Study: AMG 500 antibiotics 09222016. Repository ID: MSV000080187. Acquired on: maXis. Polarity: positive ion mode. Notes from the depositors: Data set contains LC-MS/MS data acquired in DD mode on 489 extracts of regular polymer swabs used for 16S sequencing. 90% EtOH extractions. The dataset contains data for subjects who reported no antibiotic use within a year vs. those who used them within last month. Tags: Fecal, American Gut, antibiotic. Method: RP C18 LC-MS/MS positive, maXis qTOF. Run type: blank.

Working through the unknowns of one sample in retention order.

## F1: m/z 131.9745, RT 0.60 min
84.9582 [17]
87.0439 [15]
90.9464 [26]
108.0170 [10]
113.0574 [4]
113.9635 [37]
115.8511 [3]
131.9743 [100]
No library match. Formula: undetermined. Losses from the precursor: H2O to 113.9635.

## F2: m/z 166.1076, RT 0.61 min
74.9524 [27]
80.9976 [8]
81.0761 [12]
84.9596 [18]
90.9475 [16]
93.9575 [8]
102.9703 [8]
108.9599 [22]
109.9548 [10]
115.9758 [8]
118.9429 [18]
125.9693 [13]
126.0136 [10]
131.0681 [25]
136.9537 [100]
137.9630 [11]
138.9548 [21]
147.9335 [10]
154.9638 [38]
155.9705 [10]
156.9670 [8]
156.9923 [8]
Best ion formula, uncertain: C6H16NO4+. This scan alone may not settle the call. Much of the strong signal is not assigned to this ion.

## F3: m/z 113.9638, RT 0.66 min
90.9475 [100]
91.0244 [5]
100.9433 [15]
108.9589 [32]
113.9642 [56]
Reads as inorganic or metal-containing ion.

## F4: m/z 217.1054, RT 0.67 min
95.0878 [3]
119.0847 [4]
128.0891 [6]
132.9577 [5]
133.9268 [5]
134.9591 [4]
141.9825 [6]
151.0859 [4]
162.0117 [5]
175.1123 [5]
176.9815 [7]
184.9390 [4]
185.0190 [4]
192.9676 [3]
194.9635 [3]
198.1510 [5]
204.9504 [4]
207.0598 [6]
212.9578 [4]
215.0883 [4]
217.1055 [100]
Best ion formula, uncertain: C9H14N4NaO+. This scan alone may not settle the call.

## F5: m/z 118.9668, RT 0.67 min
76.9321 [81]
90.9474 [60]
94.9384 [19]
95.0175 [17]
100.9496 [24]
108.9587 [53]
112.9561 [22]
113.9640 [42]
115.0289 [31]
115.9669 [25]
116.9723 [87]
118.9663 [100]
Reads as inorganic or metal-containing ion. This scan alone may not settle the call.

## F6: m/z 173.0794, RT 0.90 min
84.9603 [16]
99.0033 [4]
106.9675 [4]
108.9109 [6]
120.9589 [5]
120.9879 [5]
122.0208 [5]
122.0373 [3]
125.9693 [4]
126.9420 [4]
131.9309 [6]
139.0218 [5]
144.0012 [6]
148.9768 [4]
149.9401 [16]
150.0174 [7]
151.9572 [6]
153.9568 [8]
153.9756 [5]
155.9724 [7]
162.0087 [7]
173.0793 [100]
Best ion formula, uncertain: C6H14NaO4+. This spectrum alone may not be enough to confirm it.

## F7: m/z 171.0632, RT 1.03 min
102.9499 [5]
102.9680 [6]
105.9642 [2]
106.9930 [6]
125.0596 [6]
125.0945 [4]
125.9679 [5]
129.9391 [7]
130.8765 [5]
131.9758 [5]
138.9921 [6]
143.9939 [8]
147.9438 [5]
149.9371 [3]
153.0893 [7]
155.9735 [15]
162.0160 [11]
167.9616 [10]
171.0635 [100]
Best ion formula, uncertain: C6H12NaO4+. This ion alone may not settle the call.

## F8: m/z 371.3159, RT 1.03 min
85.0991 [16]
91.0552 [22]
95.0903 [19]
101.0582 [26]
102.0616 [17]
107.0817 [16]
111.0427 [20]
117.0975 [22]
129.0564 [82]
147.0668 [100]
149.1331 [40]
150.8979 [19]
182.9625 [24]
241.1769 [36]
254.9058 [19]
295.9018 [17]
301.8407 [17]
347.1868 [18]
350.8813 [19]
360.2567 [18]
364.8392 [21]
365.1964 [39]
Best ion formula, uncertain: C22H43O4+. Much of the strong signal is not assigned to this ion.

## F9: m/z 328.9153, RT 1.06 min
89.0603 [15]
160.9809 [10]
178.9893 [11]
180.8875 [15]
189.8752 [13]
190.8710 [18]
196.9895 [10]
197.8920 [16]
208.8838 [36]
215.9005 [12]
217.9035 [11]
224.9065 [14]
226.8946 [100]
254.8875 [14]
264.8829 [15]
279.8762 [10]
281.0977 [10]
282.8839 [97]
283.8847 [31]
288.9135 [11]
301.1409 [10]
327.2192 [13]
Reads as inorganic or metal-containing ion. This scan alone may not settle the call.

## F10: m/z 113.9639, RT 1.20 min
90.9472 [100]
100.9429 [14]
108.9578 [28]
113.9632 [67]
Reads as inorganic or metal-containing ion.

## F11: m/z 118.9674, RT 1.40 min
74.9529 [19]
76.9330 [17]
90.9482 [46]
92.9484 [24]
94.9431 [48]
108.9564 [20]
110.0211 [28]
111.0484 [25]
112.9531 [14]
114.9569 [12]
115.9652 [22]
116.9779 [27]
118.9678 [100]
Reads as inorganic or metal-containing ion.

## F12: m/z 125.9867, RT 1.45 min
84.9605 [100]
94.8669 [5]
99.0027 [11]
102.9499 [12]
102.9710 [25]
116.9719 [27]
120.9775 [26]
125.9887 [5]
Reads as inorganic or metal-containing ion.

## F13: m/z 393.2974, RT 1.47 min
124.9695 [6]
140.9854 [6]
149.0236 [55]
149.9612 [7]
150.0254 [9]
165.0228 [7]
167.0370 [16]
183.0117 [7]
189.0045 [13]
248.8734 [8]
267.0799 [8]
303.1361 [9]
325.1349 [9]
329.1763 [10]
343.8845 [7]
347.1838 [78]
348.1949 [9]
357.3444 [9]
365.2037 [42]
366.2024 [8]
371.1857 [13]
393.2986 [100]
Composition C22H42NaO4+; not identified further. This ion alone may not settle the call.

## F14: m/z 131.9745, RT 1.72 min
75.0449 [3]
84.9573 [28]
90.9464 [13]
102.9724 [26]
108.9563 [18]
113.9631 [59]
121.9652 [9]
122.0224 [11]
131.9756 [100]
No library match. Formula: undetermined. Losses from the precursor: H2O to 113.9631.

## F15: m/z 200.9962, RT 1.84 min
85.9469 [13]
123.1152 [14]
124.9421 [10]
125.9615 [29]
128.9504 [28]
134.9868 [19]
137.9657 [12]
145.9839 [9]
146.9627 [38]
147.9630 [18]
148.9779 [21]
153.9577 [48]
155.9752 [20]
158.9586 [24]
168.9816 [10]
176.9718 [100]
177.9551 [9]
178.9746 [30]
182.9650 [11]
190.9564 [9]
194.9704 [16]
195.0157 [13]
Best ion formula, uncertain: C6H5N2O4S+. This ion alone may not settle the call. Much of the strong signal is not assigned to this ion.
